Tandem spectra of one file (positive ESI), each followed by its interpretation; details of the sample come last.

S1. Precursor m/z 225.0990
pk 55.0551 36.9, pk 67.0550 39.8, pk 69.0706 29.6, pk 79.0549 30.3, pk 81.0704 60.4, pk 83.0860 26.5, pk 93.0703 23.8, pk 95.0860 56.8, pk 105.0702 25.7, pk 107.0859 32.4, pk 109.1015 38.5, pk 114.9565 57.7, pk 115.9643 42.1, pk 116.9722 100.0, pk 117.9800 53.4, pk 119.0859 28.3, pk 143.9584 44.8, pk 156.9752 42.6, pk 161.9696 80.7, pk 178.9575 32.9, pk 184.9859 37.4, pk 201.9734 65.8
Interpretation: Likely inorganic or metal-containing ion. A better scan would help confirm this. Retention time: 6.5 min.

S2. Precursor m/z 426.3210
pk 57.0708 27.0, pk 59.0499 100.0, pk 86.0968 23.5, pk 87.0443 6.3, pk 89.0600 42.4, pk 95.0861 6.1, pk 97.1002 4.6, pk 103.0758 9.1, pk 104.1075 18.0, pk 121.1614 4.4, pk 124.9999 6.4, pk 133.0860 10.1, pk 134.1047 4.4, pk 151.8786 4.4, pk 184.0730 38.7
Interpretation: By mass alone: 104.1075 C5H14NO+, 95.0861 C7H11+, 89.0600 C4H9O2+, 87.0443 C4H7O2+, 86.0968 C5H12N+, 59.0499 C3H7O+, 57.0708 C4H9+. Often a marker: 104.1075 (choline), 89.0600 (polyethylene glycol unit); isomers are possible. Retention time: 6.6 min.

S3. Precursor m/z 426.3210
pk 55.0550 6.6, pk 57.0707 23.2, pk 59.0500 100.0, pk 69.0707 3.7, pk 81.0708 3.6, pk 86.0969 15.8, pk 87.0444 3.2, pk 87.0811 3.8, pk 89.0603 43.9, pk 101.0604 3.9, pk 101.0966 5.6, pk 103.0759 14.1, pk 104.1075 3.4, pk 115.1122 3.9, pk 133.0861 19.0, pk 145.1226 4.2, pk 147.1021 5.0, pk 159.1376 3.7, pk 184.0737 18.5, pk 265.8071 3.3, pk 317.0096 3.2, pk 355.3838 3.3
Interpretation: Tentative composition C24H44NO5+. Retention time: 6.5 min.
Assigned peaks: 147.1021 = C7H15O3+; 145.1226 = C8H17O2+; 103.0759 = C5H11O2+; 101.0966 = C6H13O+; 86.0969 = C5H12N+; 59.0500 = C3H7O+; 57.0707 = C4H9+; 55.0550 = C4H7+

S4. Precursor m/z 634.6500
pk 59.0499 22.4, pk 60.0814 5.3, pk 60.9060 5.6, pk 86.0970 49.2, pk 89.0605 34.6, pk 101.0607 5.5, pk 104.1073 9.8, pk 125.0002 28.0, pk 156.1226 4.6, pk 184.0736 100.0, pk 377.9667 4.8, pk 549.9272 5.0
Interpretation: By mass alone: 104.1073 C5H14NO+, 89.0605 C4H9O2+, 86.0970 C5H12N+, 60.0814 C3H10N+, 59.0499 C3H7O+. Often a marker: 89.0605 (polyethylene glycol unit); isomers are possible. Retention time: 6.5 min.

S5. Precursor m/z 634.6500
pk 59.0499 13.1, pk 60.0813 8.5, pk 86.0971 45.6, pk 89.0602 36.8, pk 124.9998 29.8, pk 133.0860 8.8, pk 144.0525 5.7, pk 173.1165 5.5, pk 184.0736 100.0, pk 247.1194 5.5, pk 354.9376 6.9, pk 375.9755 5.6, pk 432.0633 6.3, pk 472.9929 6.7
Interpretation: By mass alone: 89.0602 C4H9O2+, 86.0971 C5H12N+, 60.0813 C3H10N+, 59.0499 C3H7O+. Often a marker: 89.0602 (polyethylene glycol unit); isomers are possible. Retention time: 6.5 min.

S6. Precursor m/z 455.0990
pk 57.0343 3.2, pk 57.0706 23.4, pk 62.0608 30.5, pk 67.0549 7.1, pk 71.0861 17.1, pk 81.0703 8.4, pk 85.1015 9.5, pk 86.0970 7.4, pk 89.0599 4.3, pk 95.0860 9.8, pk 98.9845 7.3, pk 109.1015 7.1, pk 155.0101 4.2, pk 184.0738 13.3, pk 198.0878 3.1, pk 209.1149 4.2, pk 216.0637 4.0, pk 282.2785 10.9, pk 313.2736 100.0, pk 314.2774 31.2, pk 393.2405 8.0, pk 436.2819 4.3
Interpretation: By mass alone: 109.1015 C8H13+, 95.0860 C7H11+, 86.0970 C5H12N+, 85.1015 C6H13+, 81.0703 C6H9+, 71.0861 C5H11+, 67.0549 C5H7+, 62.0608 C2H8NO+, 57.0706 C4H9+. Retention time: 6.5 min.

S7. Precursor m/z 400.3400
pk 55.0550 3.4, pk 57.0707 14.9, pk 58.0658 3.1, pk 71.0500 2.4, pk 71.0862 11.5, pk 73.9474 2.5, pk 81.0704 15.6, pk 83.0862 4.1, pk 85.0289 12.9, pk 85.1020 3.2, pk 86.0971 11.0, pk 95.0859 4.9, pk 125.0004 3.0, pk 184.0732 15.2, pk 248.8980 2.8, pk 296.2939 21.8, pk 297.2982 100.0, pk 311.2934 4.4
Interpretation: The ion is C23H46NO4+. A better scan would help confirm this. Retention time: 6.5 min.

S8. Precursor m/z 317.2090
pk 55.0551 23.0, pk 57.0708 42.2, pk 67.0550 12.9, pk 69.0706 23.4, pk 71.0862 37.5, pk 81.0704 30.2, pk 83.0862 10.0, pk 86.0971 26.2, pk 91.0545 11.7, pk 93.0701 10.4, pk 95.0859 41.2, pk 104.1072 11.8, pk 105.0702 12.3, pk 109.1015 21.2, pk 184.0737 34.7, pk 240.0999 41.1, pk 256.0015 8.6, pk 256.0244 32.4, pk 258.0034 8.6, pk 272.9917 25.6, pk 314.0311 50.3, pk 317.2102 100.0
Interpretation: By mass alone: 109.1015 C8H13+, 105.0702 C8H9+, 104.1072 C5H14NO+, 95.0859 C7H11+, 93.0701 C7H9+, 91.0545 C7H7+, 86.0971 C5H12N+, 83.0862 C6H11+, 81.0704 C6H9+, 71.0862 C5H11+, 69.0706 C5H9+, 67.0550 C5H7+, 57.0708 C4H9+, 55.0551 C4H7+. Often a marker: 104.1072 (choline), 91.0545 (benzyl or tropylium); isomers are possible. Retention time: 6.5 min.

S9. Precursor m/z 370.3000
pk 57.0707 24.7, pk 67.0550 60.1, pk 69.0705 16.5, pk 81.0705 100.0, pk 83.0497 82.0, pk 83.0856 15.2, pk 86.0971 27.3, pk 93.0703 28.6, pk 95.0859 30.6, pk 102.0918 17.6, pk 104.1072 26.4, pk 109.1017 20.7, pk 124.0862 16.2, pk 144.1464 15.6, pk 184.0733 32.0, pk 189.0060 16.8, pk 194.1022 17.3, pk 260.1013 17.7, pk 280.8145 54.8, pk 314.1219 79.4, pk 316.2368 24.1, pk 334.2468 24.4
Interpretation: By mass alone: 109.1017 C8H13+, 104.1072 C5H14NO+, 95.0859 C7H11+, 93.0703 C7H9+, 86.0971 C5H12N+, 83.0856 C6H11+, 81.0705 C6H9+, 69.0705 C5H9+, 67.0550 C5H7+, 57.0707 C4H9+. Often a marker: 104.1072 (choline); isomers are possible. Retention time: 6.6 min.

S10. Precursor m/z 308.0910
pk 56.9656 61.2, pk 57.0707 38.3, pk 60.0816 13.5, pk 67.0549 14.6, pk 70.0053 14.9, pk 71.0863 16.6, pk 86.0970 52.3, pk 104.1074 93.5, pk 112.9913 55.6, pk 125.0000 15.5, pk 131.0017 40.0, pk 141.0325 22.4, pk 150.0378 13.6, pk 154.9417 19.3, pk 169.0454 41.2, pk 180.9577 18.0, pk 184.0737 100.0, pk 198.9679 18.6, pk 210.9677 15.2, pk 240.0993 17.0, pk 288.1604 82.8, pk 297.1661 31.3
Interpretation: By mass alone: 104.1074 C5H14NO+, 86.0970 C5H12N+, 71.0863 C5H11+, 67.0549 C5H7+, 60.0816 C3H10N+, 57.0707 C4H9+. Often a marker: 104.1074 (choline); isomers are possible. Retention time: 6.6 min.

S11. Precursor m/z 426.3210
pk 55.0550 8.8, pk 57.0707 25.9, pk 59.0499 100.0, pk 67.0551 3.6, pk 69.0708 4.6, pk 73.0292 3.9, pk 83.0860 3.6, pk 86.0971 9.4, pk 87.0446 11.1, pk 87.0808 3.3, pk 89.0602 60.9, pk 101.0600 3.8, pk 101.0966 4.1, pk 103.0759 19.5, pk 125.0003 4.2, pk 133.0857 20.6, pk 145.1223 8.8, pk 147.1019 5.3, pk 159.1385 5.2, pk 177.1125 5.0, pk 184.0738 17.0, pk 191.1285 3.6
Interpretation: Tentative composition C24H44NO5+. Retention time: 6.5 min.
Assigned peaks: 159.1385 = C9H19O2+; 147.1019 = C7H15O3+; 145.1223 = C8H17O2+; 103.0759 = C5H11O2+; 101.0966 = C6H13O+; 87.0446 = C4H7O2+; 86.0971 = C5H12N+; 69.0708 = C5H9+; 59.0499 = C3H7O+; 57.0707 = C4H9+; 55.0550 = C4H7+

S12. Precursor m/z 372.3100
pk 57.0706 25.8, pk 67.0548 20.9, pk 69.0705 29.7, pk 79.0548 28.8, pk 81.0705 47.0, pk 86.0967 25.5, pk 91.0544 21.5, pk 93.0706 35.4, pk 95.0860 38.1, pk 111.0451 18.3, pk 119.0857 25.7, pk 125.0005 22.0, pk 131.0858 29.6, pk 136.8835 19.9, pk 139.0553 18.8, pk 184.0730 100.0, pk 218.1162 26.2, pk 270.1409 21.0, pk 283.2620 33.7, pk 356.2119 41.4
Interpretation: By mass alone: 131.0858 C10H11+, 119.0857 C9H11+, 95.0860 C7H11+, 93.0706 C7H9+, 91.0544 C7H7+, 86.0967 C5H12N+, 81.0705 C6H9+, 79.0548 C6H7+, 69.0705 C5H9+, 67.0548 C5H7+, 57.0706 C4H9+. Often a marker: 91.0544 (benzyl or tropylium); isomers are possible. Retention time: 6.5 min.

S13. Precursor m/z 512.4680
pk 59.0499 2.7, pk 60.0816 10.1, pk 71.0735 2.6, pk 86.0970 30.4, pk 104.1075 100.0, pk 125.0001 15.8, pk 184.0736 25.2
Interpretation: Tentative formulas, best first: C31H62NO4+ (83% of fragment height). If C31H62NO4+: fragment formulas: 104.1075 C5H14NO+, 86.0970 C5H12N+, 60.0816 C3H10N+. Retention time: 6.5 min.

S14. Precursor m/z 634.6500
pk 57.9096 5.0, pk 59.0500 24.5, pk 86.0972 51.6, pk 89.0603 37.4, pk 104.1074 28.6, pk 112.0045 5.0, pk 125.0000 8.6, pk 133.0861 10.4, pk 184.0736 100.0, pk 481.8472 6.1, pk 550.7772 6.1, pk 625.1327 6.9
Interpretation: By mass alone: 112.0045 C4H2NO3+, 104.1074 C5H14NO+, 89.0603 C4H9O2+, 86.0972 C5H12N+, 59.0500 C3H7O+. Often a marker: 104.1074 (choline), 89.0603 (polyethylene glycol unit); isomers are possible. Retention time: 6.6 min.

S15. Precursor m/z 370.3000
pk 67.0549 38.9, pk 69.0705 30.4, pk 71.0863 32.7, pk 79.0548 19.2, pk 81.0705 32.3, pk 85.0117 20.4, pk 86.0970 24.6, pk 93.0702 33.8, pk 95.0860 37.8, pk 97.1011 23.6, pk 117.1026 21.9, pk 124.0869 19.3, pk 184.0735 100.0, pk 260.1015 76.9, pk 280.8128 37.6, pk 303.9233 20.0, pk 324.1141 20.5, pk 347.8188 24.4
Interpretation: By mass alone: 117.1026 C5H13N2O+, 97.1011 C7H13+, 95.0860 C7H11+, 93.0702 C7H9+, 86.0970 C5H12N+, 81.0705 C6H9+, 79.0548 C6H7+, 71.0863 C5H11+, 69.0705 C5H9+, 67.0549 C5H7+. Retention time: 6.5 min.

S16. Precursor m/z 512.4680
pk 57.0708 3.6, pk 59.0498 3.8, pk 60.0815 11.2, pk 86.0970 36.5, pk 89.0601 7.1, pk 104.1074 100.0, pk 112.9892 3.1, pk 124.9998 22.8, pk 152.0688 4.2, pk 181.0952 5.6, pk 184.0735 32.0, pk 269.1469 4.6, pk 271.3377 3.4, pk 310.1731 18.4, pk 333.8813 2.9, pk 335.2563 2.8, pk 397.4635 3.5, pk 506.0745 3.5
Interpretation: By mass alone: 104.1074 C5H14NO+, 89.0601 C4H9O2+, 86.0970 C5H12N+, 60.0815 C3H10N+. Often a marker: 104.1074 (choline); isomers are possible. Retention time: 6.6 min.

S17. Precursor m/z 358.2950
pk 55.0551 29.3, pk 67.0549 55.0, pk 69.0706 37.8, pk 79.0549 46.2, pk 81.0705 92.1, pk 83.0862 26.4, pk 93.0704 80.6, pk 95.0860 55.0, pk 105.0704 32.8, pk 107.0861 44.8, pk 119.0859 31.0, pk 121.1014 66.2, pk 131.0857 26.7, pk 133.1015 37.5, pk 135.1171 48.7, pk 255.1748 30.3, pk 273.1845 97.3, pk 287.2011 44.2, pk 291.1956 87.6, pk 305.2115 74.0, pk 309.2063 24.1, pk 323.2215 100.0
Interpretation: Tentative composition C20H40NO4+. A better scan would help confirm this. Retention time: 6.5 min.
Assigned peaks: 135.1171 = C10H15+; 133.1015 = C10H13+; 131.0857 = C10H11+; 121.1014 = C9H13+; 119.0859 = C9H11+; 107.0861 = C8H11+; 105.0704 = C8H9+; 95.0860 = C7H11+; 93.0704 = C7H9+; 83.0862 = C6H11+; 81.0705 = C6H9+; 79.0549 = C6H7+; 69.0706 = C5H9+; 67.0549 = C5H7+; 55.0551 = C4H7+

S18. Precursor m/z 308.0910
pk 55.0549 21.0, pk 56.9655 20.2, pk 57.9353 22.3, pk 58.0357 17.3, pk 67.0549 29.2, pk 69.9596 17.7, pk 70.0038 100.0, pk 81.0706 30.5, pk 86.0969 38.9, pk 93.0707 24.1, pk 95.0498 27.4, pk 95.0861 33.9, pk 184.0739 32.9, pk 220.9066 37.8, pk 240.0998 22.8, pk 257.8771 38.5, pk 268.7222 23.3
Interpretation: By mass alone: 95.0861 C7H11+, 93.0707 C7H9+, 86.0969 C5H12N+, 81.0706 C6H9+, 67.0549 C5H7+, 55.0549 C4H7+. Retention time: 6.5 min.

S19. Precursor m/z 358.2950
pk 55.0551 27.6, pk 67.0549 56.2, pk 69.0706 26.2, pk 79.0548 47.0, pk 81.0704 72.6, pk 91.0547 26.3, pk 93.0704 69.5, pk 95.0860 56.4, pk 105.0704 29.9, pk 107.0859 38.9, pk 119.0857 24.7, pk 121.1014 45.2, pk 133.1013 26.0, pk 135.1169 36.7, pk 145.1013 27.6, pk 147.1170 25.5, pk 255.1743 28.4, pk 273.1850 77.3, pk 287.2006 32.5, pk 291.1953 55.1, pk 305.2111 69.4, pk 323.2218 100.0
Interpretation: Tentative composition C20H40NO4+. A better scan would help confirm this. Retention time: 6.5 min.
Assigned peaks: 147.1170 = C11H15+; 145.1013 = C11H13+; 135.1169 = C10H15+; 133.1013 = C10H13+; 121.1014 = C9H13+; 119.0857 = C9H11+; 107.0859 = C8H11+; 105.0704 = C8H9+; 95.0860 = C7H11+; 93.0704 = C7H9+; 91.0547 = C7H7+; 81.0704 = C6H9+; 79.0548 = C6H7+; 69.0706 = C5H9+; 67.0549 = C5H7+; 55.0551 = C4H7+

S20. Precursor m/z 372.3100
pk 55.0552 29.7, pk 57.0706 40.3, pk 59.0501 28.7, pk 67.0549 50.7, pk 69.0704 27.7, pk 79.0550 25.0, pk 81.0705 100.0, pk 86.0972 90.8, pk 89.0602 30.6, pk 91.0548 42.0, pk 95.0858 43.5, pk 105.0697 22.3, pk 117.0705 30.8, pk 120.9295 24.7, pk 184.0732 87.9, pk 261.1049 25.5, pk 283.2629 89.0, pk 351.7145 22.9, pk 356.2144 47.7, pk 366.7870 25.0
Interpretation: Tentative formulas, best first: C21H42NO4+ (79% of fragment height). If C21H42NO4+: peaks explained: 283.2629 C18H35O2+, 117.0705 C9H9+, 105.0697 C8H9+, 95.0858 C7H11+, 91.0548 C7H7+, 86.0972 C5H12N+, 81.0705 C6H9+, 79.0550 C6H7+, 69.0704 C5H9+, 67.0549 C5H7+, 59.0501 C3H7O+, 57.0706 C4H9+, 55.0552 C4H7+. Retention time: 6.5 min.

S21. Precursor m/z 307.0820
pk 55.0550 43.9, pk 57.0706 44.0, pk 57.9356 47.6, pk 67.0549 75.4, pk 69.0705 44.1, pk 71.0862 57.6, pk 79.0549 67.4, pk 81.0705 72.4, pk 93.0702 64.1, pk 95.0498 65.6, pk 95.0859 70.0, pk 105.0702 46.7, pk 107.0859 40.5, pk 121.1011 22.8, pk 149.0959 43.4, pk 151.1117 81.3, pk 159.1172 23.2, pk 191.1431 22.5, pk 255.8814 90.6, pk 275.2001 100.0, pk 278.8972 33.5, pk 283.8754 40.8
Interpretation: By mass alone: 159.1172 C12H15+, 107.0859 C8H11+, 105.0702 C8H9+, 95.0859 C7H11+, 93.0702 C7H9+, 81.0705 C6H9+, 79.0549 C6H7+, 71.0862 C5H11+, 69.0705 C5H9+, 67.0549 C5H7+, 57.0706 C4H9+, 55.0550 C4H7+. Retention time: 6.6 min.

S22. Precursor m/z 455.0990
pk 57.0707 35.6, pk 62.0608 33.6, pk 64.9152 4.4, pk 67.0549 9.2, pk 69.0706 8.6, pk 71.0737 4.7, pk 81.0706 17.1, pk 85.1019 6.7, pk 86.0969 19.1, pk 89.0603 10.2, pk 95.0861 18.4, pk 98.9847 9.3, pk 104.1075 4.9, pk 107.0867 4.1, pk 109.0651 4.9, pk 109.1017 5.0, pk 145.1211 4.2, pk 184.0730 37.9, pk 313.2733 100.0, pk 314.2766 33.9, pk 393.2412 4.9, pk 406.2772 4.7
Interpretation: By mass alone: 109.1017 C8H13+, 95.0861 C7H11+, 89.0603 C4H9O2+, 86.0969 C5H12N+, 85.1019 C6H13+, 81.0706 C6H9+, 69.0706 C5H9+, 67.0549 C5H7+, 62.0608 C2H8NO+, 57.0707 C4H9+. Retention time: 6.6 min.

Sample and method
Source: Papio
Mass spectrometer: Q Exactive
Study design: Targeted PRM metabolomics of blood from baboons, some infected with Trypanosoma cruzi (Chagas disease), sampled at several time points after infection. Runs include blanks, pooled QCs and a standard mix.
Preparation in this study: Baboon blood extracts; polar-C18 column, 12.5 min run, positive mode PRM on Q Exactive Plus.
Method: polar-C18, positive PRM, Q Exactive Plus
Material: blood
Title: Massive UTEP BB Pos PRM 04192019
